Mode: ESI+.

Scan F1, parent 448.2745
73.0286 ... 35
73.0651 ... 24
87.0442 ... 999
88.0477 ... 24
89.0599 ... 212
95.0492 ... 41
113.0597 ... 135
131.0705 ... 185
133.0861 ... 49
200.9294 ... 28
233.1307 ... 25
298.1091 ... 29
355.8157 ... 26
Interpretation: Tentative composition C18H42NO11+. Confidence 0.66. It comes off at 2.5 min.
Assigned peaks: 87.0442: C4H7O2+ | 89.0599: C4H9O2+ | 95.0492: C6H7O+ | 113.0597: C6H9O2+ | 131.0705: C6H11O3+ | 133.0861: C6H13O3+

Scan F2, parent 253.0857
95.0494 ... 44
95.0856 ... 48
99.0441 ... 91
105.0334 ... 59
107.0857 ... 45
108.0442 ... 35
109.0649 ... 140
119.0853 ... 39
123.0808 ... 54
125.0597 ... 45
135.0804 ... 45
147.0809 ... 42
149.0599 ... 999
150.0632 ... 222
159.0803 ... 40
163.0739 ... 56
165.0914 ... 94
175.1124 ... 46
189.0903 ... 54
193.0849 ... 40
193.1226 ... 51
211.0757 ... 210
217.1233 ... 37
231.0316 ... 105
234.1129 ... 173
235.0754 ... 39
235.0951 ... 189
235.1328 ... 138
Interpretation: Ion C16H13O3+, likely [M+H]+ of C16H12O3; structure open. Confidence 0.76. It comes off at 2.5 min.
Assigned peaks: 95.0494: C6H7O+ | 99.0441: C5H7O2+ | 105.0334: C7H5O+ | 149.0599: C9H9O2+ | 211.0757: C14H11O2+ (C2H2O lost)

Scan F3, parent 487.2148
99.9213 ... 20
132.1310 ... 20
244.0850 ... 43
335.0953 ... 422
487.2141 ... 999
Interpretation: Tentative composition C21H36NaO11+. Confidence 0.88. It comes off at 2.6 min.
Assigned peaks: 335.0953: C11H20NaO10+ | 487.2141: C21H36NaO11+ (precursor)

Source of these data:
Mass spectrometer: Q Exactive
Study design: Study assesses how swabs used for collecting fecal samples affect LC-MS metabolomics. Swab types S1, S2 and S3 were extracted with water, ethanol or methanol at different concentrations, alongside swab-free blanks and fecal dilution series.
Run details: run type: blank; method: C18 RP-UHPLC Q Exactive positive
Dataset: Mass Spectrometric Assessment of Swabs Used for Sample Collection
